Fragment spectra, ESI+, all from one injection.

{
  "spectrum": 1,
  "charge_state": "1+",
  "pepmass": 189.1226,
  "ms2": [[84.0449, 14, "C4H6NO+"], [84.0813, 40, "C5H10N+"], [98.0604, 8, "C5H8NO+ loss of C3H9NO2"], [100.0762, 5, "C5H10NO+ loss of C3H7NO2"], [102.0553, 8, "C4H8NO2+ loss of C4H9NO"], [110.0606, 3], [116.0708, 19, "C5H10NO2+ loss of C3H7NO"], [127.0867, 100, "C6H11N2O+ loss of C2H6O2"], [128.0708, 11, "C6H10NO2+ loss of C2H7NO"], [130.0499, 51, "C5H8NO3+ (*CC(NC(C)=O)C(=O)O)"], [130.0867, 6, "C6H12NO2+ (*C(CCCCN)C(=O)O)"], [132.0767, 2], [144.1130, 5], [148.0604, 11], [173.0920, 64, "C7H13N2O3+ loss of CH4"]]
}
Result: Likely N-alpha-acetyllysine, CC(=O)NC(CCCCN)C(=O)O (C8H16N2O3, [M+H]+). Class: Carboxylic acids and derivatives. Estimated probability 0.75. Retention time: 460 s. CE 35.
Ranked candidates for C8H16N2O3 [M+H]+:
- N-alpha-acetyllysine, CC(=O)NC(CCCCN)C(=O)O, p=0.75
- none of these, p=0.25

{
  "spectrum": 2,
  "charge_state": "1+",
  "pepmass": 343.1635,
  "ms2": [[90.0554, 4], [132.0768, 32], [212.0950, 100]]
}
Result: No annotation. Retention time: 460 s. CE 35.

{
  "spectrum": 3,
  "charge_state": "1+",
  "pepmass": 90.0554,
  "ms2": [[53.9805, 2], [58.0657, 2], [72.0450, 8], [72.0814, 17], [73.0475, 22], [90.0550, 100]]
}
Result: Ion formula C3H8NO2+; adduct and structure open. Retention time: 465 s. CE 35.

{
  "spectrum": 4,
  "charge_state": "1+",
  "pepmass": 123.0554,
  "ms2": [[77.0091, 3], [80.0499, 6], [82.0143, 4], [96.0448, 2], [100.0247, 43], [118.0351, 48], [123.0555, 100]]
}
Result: Ion formula probably C6H7N2O+. Retention time: 469 s. CE 35.

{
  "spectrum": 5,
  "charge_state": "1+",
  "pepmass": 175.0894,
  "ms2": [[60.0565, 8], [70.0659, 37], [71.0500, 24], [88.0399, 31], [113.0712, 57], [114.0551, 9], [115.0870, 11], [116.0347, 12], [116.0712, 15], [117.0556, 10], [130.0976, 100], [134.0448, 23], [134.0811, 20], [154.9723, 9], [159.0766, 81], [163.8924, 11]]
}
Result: By mass alone: 115.0870 C5H11N2O+, 113.0712 C5H9N2O+, 71.0500 C4H7O+, 70.0659 C4H8N+. Possible markers: 70.0659 (proline immonium). Retention time: 469 s. CE 35.

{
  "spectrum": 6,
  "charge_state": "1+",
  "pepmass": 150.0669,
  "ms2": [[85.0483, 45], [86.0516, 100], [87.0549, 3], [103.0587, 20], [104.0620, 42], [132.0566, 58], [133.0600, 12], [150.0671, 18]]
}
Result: Ion formula C5H10NO4+; adduct and structure open. What was isolated is the M+2 isotope of that ion. Retention time: 472 s. CE 35.

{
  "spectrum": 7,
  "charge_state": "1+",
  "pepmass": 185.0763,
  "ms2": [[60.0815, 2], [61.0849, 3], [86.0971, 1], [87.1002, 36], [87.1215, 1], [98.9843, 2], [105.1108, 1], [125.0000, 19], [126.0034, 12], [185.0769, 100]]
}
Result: Ion formula C5H15NO4P+; adduct and structure open. What was isolated is the M+1 isotope of that ion. Retention time: 477 s. CE 35.

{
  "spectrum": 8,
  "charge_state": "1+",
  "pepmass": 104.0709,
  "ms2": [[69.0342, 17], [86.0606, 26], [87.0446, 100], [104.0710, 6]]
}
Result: Losses from the precursor: NH3 to 87.0446, H2O to 86.0606, H2O + NH3 to 69.0342. By mass alone: 87.0446 C4H7O2+, 86.0606 C4H8NO+. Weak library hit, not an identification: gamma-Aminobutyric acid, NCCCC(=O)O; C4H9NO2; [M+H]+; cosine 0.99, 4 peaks. Retention time: 480 s. CE 35.

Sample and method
Species: Mus musculus
Instrument: Thermo Q Exactive Orbitrap
Study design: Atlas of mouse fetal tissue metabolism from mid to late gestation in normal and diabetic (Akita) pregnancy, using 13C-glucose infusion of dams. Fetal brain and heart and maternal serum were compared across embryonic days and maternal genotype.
Material: fetal brain
Genotype: wild type dam
Health: normal pregnancy (euglycemic)
Time: embryonic day 15
Treatment: 13C-glucose infusion of dam for 3 hours
Study: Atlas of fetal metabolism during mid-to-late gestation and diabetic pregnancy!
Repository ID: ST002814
